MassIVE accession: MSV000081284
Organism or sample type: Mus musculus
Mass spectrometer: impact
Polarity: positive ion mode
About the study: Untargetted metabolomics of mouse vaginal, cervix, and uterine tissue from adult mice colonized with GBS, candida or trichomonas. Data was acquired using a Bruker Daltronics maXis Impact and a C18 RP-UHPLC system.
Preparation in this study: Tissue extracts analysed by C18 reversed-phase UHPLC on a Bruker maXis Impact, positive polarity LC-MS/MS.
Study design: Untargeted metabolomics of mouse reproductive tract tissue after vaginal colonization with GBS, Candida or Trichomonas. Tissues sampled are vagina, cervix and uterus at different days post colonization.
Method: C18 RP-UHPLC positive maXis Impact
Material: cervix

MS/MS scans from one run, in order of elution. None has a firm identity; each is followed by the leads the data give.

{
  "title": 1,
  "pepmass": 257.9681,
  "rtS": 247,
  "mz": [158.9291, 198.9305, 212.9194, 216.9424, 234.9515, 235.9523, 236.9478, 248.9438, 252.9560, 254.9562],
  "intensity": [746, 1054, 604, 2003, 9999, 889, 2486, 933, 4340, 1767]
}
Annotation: Reads as inorganic or metal-containing ion. Estimated probability 0.80.

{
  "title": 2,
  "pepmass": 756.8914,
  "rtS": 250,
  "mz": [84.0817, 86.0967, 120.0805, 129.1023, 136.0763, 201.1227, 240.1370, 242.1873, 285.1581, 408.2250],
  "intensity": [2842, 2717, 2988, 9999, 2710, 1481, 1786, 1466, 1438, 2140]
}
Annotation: Low-mass fragments fit 136.0763 C8H10NO+, 129.1023 C6H13N2O+, 86.0967 C5H12N+.

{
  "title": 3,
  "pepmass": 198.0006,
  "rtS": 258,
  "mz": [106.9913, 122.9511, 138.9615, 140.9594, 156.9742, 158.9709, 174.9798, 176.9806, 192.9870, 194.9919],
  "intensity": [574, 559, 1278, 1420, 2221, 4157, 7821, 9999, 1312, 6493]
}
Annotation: Reads as inorganic or metal-containing ion. Estimated probability 0.80.

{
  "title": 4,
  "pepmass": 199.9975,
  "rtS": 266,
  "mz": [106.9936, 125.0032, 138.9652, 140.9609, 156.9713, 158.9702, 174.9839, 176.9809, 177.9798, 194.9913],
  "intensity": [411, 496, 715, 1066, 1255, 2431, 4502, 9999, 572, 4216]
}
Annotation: Reads as inorganic or metal-containing ion. Estimated probability 0.80.

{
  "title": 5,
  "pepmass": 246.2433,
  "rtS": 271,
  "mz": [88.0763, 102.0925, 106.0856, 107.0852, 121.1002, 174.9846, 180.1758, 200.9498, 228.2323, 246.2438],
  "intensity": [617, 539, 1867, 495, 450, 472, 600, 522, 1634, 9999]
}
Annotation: Likely formula C14H31NO2 ([M+H]+, ion C14H32NO2+). Estimated probability 0.79.
Possible structures (probability): 2-[decyl(2-hydroxyethyl)amino]ethanol, CCCCCCCCCCN(CCO)CCO as [M+H]+: 0.10; Myristic acid, CCCCCCCCCCCCCC(=O)O as [M+NH4]+: 0.07; something else: 0.83
Peak formulas, by exact mass: 88.0763: C4H10NO+; 102.0925: C5H12NO+; 106.0856: C4H12NO2+; 107.0852: C8H11+; 180.1758: C12H22N+; 228.2323: C14H30NO+; 246.2438: C14H32NO2+ precursor

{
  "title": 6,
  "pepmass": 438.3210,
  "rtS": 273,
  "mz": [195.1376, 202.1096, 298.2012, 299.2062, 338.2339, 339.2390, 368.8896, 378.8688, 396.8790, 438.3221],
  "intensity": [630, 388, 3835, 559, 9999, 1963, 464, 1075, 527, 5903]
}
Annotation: Tentative formulas, best first: C25H44NO5+ (score 0.33, explains 40%).

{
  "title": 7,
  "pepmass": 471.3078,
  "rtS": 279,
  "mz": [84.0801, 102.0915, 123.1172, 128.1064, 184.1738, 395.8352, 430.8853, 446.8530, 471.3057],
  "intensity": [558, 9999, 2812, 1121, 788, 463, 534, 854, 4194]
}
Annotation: Tentative composition C24H43N2O7+. This scan alone may not settle the call. Estimated probability 0.67.
Peak formulas, by exact mass: 84.0801: C5H10N+; 102.0915: C5H12NO+; 123.1172: C9H15+; 128.1064: C7H14NO+; 471.3057: C24H43N2O7+ precursor

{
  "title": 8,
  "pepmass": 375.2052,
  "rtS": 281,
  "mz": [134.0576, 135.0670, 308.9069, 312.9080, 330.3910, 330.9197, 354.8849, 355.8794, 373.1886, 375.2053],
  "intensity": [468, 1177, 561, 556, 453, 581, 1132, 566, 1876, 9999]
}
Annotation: Composition C22H28N2NaO2+; not identified further. Another ion of the same compound would help confirm this.

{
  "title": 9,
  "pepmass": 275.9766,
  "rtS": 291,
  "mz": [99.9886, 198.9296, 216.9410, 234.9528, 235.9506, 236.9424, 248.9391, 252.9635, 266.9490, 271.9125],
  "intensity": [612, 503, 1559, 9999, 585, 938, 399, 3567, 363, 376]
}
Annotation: Reads as inorganic or metal-containing ion. Estimated probability 0.80.

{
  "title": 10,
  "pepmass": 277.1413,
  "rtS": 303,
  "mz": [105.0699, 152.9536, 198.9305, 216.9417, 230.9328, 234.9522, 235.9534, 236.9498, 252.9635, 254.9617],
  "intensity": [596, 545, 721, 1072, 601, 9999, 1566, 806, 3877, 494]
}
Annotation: Reads as inorganic or metal-containing ion. Estimated probability 0.80.

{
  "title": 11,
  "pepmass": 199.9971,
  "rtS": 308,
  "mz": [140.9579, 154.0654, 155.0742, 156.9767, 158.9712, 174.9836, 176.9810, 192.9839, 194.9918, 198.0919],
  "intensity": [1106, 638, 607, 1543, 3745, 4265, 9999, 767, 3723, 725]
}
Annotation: Reads as inorganic or metal-containing ion. Estimated probability 0.80.

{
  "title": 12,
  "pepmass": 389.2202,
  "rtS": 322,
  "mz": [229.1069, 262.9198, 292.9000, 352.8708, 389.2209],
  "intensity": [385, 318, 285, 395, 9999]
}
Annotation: Tentative composition C23H30N2NaO2+. This scan alone may not settle the call.

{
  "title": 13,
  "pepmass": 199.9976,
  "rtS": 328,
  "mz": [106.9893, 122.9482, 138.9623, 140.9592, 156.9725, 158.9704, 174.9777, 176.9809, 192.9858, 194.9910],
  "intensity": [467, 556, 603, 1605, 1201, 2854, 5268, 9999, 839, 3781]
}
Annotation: Reads as inorganic or metal-containing ion. Estimated probability 0.80.

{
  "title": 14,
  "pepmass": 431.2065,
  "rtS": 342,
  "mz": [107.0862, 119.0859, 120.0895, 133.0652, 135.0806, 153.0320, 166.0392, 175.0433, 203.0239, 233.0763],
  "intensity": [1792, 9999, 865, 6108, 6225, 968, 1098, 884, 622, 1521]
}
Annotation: Likely formula C24H30O7 ([M+H]+, ion C24H31O7+). Estimated probability 0.85.
Peak formulas, by exact mass: 107.0862: C8H11+; 119.0859: C9H11+; 133.0652: C9H9O+; 135.0806: C9H11O+

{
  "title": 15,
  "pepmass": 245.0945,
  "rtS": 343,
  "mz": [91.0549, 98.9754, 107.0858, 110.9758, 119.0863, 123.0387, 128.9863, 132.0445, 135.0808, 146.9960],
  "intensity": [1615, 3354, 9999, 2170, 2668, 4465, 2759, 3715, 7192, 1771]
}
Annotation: Low-mass fragments fit 135.0808 C9H11O+, 119.0863 C9H11+, 107.0858 C8H11+, 91.0549 C7H7+.

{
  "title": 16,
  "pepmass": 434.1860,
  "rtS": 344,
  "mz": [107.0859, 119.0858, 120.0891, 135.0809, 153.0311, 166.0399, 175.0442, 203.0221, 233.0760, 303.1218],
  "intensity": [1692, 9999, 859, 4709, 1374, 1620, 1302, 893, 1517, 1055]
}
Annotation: Low-mass fragments fit 135.0809 C9H11O+, 119.0858 C9H11+, 107.0859 C8H11+.

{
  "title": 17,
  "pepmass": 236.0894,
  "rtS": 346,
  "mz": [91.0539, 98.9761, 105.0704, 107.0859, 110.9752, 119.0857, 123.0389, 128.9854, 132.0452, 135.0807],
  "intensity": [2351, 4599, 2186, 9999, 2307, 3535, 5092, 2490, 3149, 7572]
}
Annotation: Low-mass fragments fit 135.0807 C9H11O+, 107.0859 C8H11+, 105.0704 C8H9+.

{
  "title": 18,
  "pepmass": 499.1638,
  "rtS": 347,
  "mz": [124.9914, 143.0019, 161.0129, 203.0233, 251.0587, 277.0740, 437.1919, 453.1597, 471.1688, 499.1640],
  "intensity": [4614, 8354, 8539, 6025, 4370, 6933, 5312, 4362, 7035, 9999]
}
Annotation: Reads as metal adduct ion. Estimated probability 0.78.

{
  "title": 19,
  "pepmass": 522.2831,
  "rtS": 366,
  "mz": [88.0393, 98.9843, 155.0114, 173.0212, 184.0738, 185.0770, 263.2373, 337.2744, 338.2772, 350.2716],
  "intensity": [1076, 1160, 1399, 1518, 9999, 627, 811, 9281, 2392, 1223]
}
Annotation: A weak lead: LPS 18:2, C24H44NO9P, [M+H]+. Estimated probability 0.65.
Peak formulas, by exact mass: 88.0393: C3H6NO2+; 98.9843: H4O4P+; 155.0114: C3H8O5P+; 173.0212: C3H10O6P+; 184.0738: C5H15NO4P+; 263.2373: C18H31O+; 337.2744: C21H37O3+

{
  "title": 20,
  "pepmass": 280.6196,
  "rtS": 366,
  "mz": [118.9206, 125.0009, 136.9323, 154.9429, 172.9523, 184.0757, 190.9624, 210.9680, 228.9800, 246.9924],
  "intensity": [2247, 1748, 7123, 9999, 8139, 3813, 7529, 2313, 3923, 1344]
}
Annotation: Reads as inorganic or metal-containing ion. Estimated probability 0.80.

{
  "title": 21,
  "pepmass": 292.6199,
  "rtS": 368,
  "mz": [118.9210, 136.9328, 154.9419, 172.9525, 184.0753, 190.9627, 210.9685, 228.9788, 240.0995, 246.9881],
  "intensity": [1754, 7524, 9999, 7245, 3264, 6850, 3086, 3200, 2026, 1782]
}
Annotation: Reads as inorganic or metal-containing ion. Estimated probability 0.80.

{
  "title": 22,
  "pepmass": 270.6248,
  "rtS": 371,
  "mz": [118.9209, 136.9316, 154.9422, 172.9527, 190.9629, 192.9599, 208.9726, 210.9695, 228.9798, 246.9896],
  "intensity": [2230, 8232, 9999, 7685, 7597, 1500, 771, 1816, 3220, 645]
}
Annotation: Reads as inorganic or metal-containing ion. Estimated probability 0.80.

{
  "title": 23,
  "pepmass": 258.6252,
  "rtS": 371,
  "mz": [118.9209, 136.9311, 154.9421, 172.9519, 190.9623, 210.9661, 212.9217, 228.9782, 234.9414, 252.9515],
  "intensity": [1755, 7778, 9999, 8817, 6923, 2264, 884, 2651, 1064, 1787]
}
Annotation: Reads as inorganic or metal-containing ion. Estimated probability 0.80.

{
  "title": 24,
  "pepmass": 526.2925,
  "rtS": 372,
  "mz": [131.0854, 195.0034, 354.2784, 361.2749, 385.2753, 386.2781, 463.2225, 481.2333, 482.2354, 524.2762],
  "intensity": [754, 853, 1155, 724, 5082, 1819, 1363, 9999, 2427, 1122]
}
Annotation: Composition C27H45NO7P+; not identified further. This scan alone may not settle the call.

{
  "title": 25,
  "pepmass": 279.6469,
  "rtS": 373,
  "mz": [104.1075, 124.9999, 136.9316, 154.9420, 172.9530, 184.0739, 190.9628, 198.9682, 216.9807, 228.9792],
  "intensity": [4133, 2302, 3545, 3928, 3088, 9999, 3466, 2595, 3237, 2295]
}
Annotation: Unassigned.

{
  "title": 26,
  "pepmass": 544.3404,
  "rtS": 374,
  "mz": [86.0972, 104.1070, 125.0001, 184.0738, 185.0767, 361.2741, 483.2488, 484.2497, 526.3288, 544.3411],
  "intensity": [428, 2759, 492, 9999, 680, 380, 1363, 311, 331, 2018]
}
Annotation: Likely the lipid LPC 20:4 (C28H50NO7P, [M+H]+). Estimated probability 0.73.
Peak formulas, by exact mass: 86.0972: C5H12N+; 104.1070: C5H14NO+; 125.0001: C2H6O4P+; 184.0738: C5H15NO4P+; 544.3411: C28H51NO7P+ precursor

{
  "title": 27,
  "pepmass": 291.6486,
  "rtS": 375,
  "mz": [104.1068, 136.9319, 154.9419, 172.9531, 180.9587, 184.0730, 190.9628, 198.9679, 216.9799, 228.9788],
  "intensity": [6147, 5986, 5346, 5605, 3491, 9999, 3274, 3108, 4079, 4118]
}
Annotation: Unknown.

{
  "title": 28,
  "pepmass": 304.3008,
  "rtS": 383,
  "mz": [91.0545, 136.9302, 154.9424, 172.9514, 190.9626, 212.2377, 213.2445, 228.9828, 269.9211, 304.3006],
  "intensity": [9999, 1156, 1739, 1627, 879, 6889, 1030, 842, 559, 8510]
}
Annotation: [M]+ of C21H38N; a weak lead is Benzododecinium, CCCCCCCCCCCC[N+](C)(C)Cc1ccccc1 or something close to it. This spectrum alone may not be enough to confirm it. Estimated probability 0.51.
Possible structures for C21H38N [M]+ (probability): Benzododecinium, CCCCCCCCCCCC[N+](C)(C)Cc1ccccc1: 0.51; something else: 0.49
Peak formulas, by exact mass: 91.0545: C7H7+; 212.2377: C14H30N+; 304.3006: C21H38N+ precursor

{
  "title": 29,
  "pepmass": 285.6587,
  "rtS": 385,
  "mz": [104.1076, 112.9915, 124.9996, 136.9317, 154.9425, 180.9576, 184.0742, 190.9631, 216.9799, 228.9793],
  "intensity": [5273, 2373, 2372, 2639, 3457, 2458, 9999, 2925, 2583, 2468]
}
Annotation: Reads as inorganic or metal-containing ion. This scan alone may not settle the call. Estimated probability 0.76.

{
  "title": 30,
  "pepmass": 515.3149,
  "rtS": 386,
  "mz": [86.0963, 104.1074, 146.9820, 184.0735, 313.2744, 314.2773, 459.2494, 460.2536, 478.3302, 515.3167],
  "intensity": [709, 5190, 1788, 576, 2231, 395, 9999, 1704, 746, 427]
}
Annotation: Low-mass fragments fit 104.1074 C5H14NO+, 86.0963 C5H12N+.

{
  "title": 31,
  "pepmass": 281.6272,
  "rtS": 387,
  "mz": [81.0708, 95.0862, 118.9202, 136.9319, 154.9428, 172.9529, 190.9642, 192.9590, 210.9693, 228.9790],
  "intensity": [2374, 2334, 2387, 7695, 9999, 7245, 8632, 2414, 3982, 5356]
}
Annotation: Reads as inorganic or metal-containing ion. Estimated probability 0.80.

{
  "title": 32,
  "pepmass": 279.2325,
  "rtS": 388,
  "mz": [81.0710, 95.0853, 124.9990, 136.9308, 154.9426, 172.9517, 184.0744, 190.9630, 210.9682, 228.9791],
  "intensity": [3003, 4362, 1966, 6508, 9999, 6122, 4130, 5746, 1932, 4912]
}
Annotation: Low-mass fragments fit 95.0853 C7H11+.

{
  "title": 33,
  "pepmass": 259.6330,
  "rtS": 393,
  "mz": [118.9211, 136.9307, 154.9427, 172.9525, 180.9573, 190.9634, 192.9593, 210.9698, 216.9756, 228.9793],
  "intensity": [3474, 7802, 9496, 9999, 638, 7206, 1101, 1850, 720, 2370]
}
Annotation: Reads as inorganic or metal-containing ion. Estimated probability 0.80.

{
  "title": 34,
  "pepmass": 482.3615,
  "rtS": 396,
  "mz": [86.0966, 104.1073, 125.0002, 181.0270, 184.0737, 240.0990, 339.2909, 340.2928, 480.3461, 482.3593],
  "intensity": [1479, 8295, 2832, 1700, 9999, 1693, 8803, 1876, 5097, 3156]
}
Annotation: Likely the lipid LPC O-16:0 (C24H52NO6P, [M+H]+). Estimated probability 0.75.
Peak formulas, by exact mass: 86.0966: C5H12N+; 104.1073: C5H14NO+; 125.0002: C2H6O4P+; 181.0270: C5H10O5P+; 184.0737: C5H15NO4P+; 339.2909: C21H39O3+; 482.3593: C24H53NO6P+ precursor
